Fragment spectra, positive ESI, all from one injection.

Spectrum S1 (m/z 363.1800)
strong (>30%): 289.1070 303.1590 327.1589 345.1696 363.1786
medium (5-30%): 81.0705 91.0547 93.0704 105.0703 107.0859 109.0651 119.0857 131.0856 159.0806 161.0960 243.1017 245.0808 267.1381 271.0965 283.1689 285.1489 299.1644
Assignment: Likely formula C20H26O6 ([M+H]+, ion C20H27O6+). A better scan would help confirm this. (p = 0.79). tR 8.0 min.
Peak assignments: 363.1786: C20H27O6+ (precursor) | 345.1696: C20H25O5+ (H2O lost) | 327.1589: C20H23O4+ (2 H2O lost) | 303.1590: C18H23O4+ (C2H4O2 lost) | 299.1644: C19H23O3+ (CH2O2 + H2O lost) | 289.1070: C16H17O5+ (C4H10O lost) | 285.1489: C18H21O3+ (C2H6O3 lost) | 283.1689: C19H23O2+ (CH4O4 lost) | 267.1381: C18H19O2+ (C2H8O4 lost) | 245.0808: C14H13O4+ | 243.1017: C15H15O3+ | 161.0960: C11H13O+ | 159.0806: C11H11O+ | 131.0856: C10H11+ | 119.0857: C9H11+ | 109.0651: C7H9O+ | 107.0859: C8H11+ | 105.0703: C8H9+ | 93.0704: C7H9+ | 91.0547: C7H7+ | 81.0705: C6H9+
Structure candidates for C20H26O6 [M+H]+, most likely first: Enmein, C=C1C(=O)C23CC1CCC2C12COC(O)C1C(C)(C)C(O)CC2OC3=O, p=11% | CC1COC2CC34C5CC(C(C)(C)C)C36CC(=O)OC6OC4(C(=O)O5)C12, p=4% | Nodosin, C=C1C(=O)C23CC1CC(O)C2C12COC(O)C1C(C)(C)CCC2OC3=O, p=3% | other, p=82%

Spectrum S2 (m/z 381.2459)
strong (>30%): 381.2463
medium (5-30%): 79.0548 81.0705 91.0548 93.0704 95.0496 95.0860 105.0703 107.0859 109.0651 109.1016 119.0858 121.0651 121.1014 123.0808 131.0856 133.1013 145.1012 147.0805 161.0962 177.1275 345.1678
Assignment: Fragments with one fitting formula: 145.1012 C11H13+, 133.1013 C10H13+, 131.0856 C10H11+, 123.0808 C8H11O+, 121.1014 C9H13+, 121.0651 C8H9O+, 119.0858 C9H11+, 109.1016 C8H13+, 109.0651 C7H9O+, 107.0859 C8H11+, 105.0703 C8H9+, 95.0860 C7H11+, 95.0496 C6H7O+, 93.0704 C7H9+, 91.0548 C7H7+, 81.0705 C6H9+, 79.0548 C6H7+. Often a marker: 91.0548 (benzyl or tropylium); isomers are possible. tR 8.1 min.

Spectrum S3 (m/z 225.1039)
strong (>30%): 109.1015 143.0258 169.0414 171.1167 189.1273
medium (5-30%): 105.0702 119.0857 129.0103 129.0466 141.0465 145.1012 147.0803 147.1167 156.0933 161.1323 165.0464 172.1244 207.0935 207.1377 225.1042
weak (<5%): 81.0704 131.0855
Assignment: Likely formula C13H17ClO ([M+H]+, ion C13H18ClO+). (p = 0.79). tR 8.3 min.
Peak assignments: 225.1042: C13H18ClO+ (precursor) | 207.0935: C13H16Cl+ (H2O lost) | 189.1273: C13H17O+ (HCl lost) | 171.1167: C13H15+ (H3ClO lost) | 169.0414: C9H10ClO+ (C4H8 lost) | 165.0464: C10H10Cl+ (C3H8O lost) | 161.1323: C12H17+ (CHClO lost) | 147.1167: C11H15+ (C2H3ClO lost) | 147.0803: C10H11O+ (C3H7Cl lost) | 145.1012: C11H13+ (C2H5ClO lost) | 143.0258: C7H8ClO+ (C6H10 lost) | 141.0465: C8H10Cl+ (C5H8O lost) | 131.0855: C10H11+ (C3H7ClO lost) | 129.0466: C7H10Cl+ (C6H8O lost) | 129.0103: C6H6ClO+ (C7H12 lost) | 119.0857: C9H11+ | 109.1015: C8H13+ | 105.0702: C8H9+ | 81.0704: C6H9+

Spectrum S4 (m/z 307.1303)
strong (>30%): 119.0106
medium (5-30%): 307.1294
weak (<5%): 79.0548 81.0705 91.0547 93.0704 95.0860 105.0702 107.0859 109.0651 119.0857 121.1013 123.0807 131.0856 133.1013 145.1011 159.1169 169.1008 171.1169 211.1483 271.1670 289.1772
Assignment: Ion formula probably C15H24KO4+. This ion alone may not settle the call. tR 8.4 min.

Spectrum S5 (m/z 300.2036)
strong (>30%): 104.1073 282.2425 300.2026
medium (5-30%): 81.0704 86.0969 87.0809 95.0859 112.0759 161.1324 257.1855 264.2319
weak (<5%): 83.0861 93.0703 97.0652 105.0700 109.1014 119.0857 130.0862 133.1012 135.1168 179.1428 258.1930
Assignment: Fragments with one fitting formula: 161.1324 C12H17+, 112.0759 C6H10NO+, 104.1073 C5H14NO+, 95.0859 C7H11+, 87.0809 C5H11O+, 86.0969 C5H12N+, 81.0704 C6H9+. Often a marker: 104.1073 (choline), 86.0969 (leucine or isoleucine immonium); isomers are possible. tR 8.5 min.

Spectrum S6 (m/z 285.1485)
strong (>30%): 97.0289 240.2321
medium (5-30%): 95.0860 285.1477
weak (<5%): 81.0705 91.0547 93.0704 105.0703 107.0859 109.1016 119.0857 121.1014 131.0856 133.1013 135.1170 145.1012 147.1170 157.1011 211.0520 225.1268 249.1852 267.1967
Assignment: Ion formula probably C18H21O3+. (p = 0.84). tR 8.6 min.
Peak assignments: 285.1477: C18H21O3+ (precursor) | 97.0289: C5H5O2+ | 95.0860: C7H11+

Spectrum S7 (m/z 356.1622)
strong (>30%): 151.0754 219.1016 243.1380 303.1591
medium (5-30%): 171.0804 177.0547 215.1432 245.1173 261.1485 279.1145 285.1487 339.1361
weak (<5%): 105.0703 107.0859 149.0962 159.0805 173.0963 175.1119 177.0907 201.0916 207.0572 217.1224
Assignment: Ion formula probably C18H27ClNO4+. (p = 0.76). tR 8.7 min.
Peak assignments: 339.1361: C18H24ClO4+ (NH3 lost) | 279.1145: C16H20ClO2+ (C2H7NO2 lost) | 261.1485: C16H21O3+ (C2H6ClNO lost) | 245.1173: C15H17O3+ | 243.1380: C16H19O2+ | 219.1016: C13H15O3+ | 215.1432: C15H19O+ | 177.0907: C11H13O2+ | 177.0547: C10H9O3+ | 173.0963: C12H13O+ | 171.0804: C12H11O+ | 151.0754: C9H11O2+ | 149.0962: C10H13O+ | 105.0703: C8H9+

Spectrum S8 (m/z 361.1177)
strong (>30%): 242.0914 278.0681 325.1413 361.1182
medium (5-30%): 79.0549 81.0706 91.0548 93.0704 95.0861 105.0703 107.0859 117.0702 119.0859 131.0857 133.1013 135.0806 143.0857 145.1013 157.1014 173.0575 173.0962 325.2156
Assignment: Ion formula probably C18H23ClNaO4+. This ion alone may not settle the call. (p = 0.75). tR 8.7 min.
Peak assignments: 361.1182: C18H23ClNaO4+ (precursor) | 325.1413: C18H22NaO4+ (HCl lost) | 278.0681: C13H16ClNaO3+• | 242.0914: C13H15NaO3+• | 173.0962: C12H13O+ | 173.0575: C9H10NaO2+ | 157.1014: C12H13+ | 145.1013: C11H13+ | 143.0857: C11H11+ | 135.0806: C9H11O+ | 133.1013: C10H13+ | 131.0857: C10H11+ | 119.0859: C9H11+ | 117.0702: C9H9+ | 107.0859: C8H11+ | 105.0703: C8H9+ | 95.0861: C7H11+ | 93.0704: C7H9+ | 91.0548: C7H7+ | 81.0706: C6H9+ | 79.0549: C6H7+

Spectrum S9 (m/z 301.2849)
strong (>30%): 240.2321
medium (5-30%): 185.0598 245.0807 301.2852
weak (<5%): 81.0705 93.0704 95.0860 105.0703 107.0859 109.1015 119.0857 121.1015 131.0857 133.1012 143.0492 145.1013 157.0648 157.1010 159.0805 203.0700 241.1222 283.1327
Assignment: Likely formula C17H36N2O2 ([M+H]+, ion C17H37N2O2+). (p = 0.79). tR 8.8 min.
Peak assignments: 301.2852: C17H37N2O2+ (precursor) | 240.2321: C15H30NO+ (C2H7NO lost) | 95.0860: C7H11+
Structure candidates for C17H36N2O2 [M+H]+, most likely first: lauramidopropyl dimethylamine oxide, CCCCCCCCCCCC(=O)NCCC[N+](C)(C)[O-], p=49% | other, p=51%

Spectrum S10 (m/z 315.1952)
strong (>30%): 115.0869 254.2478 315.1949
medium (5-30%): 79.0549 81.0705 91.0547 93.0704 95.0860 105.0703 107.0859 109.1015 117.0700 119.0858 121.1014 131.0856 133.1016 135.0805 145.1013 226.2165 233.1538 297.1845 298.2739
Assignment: The ion is C20H27O3+. (p = 1.00). tR 9.5 min.
Peak assignments: 315.1949: C20H27O3+ (precursor) | 297.1845: C20H25O2+ (H2O lost) | 233.1538: C15H21O2+ (C5H6O lost) | 145.1013: C11H13+ | 135.0805: C9H11O+ | 133.1016: C10H13+ | 131.0856: C10H11+ | 121.1014: C9H13+ | 119.0858: C9H11+ | 117.0700: C9H9+ | 109.1015: C8H13+ | 107.0859: C8H11+ | 105.0703: C8H9+ | 95.0860: C7H11+ | 93.0704: C7H9+ | 91.0547: C7H7+ | 81.0705: C6H9+ | 79.0549: C6H7+

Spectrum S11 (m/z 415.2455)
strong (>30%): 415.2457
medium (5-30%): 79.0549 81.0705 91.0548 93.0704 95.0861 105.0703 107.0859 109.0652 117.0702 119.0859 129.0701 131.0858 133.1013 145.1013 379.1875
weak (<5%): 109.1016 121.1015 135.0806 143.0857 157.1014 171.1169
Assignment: Likely formula C23H36O5 ([M+Na]+, ion C23H36NaO5+). (p = 0.82). tR 9.7 min.
Peak assignments: 415.2457: C23H36NaO5+ (precursor) | 171.1169: C13H15+ | 157.1014: C12H13+ | 145.1013: C11H13+ | 143.0857: C11H11+ | 135.0806: C9H11O+ | 133.1013: C10H13+ | 131.0858: C10H11+ | 129.0701: C10H9+ | 121.1015: C9H13+ | 119.0859: C9H11+ | 117.0702: C9H9+ | 109.1016: C8H13+ | 109.0652: C7H9O+ | 107.0859: C8H11+ | 105.0703: C8H9+ | 95.0861: C7H11+ | 93.0704: C7H9+ | 91.0548: C7H7+ | 81.0705: C6H9+ | 79.0549: C6H7+

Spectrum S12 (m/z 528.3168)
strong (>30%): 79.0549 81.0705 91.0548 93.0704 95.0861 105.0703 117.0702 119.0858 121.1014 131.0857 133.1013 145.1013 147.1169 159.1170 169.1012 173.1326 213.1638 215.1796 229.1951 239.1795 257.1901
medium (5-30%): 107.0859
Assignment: Ion formula probably C27H46NO9+. (p = 0.60). tR 9.8 min.
Peak assignments: 257.1901: C18H25O+ | 239.1795: C18H23+ | 229.1951: C17H25+ | 215.1796: C16H23+ | 213.1638: C16H21+ | 173.1326: C13H17+ | 169.1012: C13H13+ | 159.1170: C12H15+ | 147.1169: C11H15+ | 145.1013: C11H13+ | 133.1013: C10H13+ | 131.0857: C10H11+ | 121.1014: C9H13+ | 119.0858: C9H11+ | 117.0702: C9H9+ | 107.0859: C8H11+ | 105.0703: C8H9+ | 95.0861: C7H11+ | 93.0704: C7H9+ | 91.0548: C7H7+ | 81.0705: C6H9+ | 79.0549: C6H7+

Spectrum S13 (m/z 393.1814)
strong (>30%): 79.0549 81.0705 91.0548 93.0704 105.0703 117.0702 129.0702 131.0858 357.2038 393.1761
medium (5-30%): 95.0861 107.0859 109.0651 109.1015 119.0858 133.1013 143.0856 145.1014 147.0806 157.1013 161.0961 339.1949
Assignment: Ion formula probably C20H31ClNaO4+. A better scan would help confirm this. (p = 0.63). tR 9.8 min.
Peak assignments: 357.2038: C20H30NaO4+ (HCl lost) | 161.0961: C11H13O+ | 157.1013: C12H13+ | 147.0806: C10H11O+ | 145.1014: C11H13+ | 143.0856: C11H11+ | 133.1013: C10H13+ | 131.0858: C10H11+ | 129.0702: C10H9+ | 119.0858: C9H11+ | 117.0702: C9H9+ | 109.1015: C8H13+ | 109.0651: C7H9O+ | 107.0859: C8H11+ | 105.0703: C8H9+ | 95.0861: C7H11+ | 93.0704: C7H9+ | 91.0548: C7H7+ | 81.0705: C6H9+ | 79.0549: C6H7+

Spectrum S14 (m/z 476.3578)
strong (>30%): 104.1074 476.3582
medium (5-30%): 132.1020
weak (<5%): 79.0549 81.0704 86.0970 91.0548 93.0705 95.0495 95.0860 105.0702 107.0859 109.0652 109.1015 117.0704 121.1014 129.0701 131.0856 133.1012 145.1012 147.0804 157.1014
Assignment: Ion formula probably C25H50NO7+. (p = 0.70). tR 10.1 min.
Peak assignments: 476.3582: C25H50NO7+ (precursor) | 132.1020: C6H14NO2+ | 104.1074: C5H14NO+
Structure candidates for C25H49NO7 [M+H]+, most likely first: CCCCCCCCCCCCCCC(=O)OCC(O)COC(OCC[N+](C)(C)C)C(=O)[O-], p=27% | other, p=73%

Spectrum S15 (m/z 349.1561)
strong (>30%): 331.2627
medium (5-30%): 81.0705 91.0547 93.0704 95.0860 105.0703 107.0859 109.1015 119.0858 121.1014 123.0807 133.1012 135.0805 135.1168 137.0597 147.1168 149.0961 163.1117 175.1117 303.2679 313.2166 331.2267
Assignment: Fragments with one fitting formula: 163.1117 C11H15O+, 149.0961 C10H13O+, 147.1168 C11H15+, 135.1168 C10H15+, 135.0805 C9H11O+, 133.1012 C10H13+, 123.0807 C8H11O+, 121.1014 C9H13+, 119.0858 C9H11+, 109.1015 C8H13+, 107.0859 C8H11+, 105.0703 C8H9+, 95.0860 C7H11+, 93.0704 C7H9+, 91.0547 C7H7+, 81.0705 C6H9+. tR 10.1 min.

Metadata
Source given for the study: Lingulodinium
Mass spectrometer: Q Exactive
Preparation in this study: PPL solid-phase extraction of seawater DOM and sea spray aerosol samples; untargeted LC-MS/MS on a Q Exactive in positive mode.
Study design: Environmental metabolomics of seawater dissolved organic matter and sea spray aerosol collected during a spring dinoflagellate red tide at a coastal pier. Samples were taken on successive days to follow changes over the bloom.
Sample metadata: material: seawater dissolved organic matter (PPL extracted); setting: coastal pier, red tide bloom; method: positive mode
Study: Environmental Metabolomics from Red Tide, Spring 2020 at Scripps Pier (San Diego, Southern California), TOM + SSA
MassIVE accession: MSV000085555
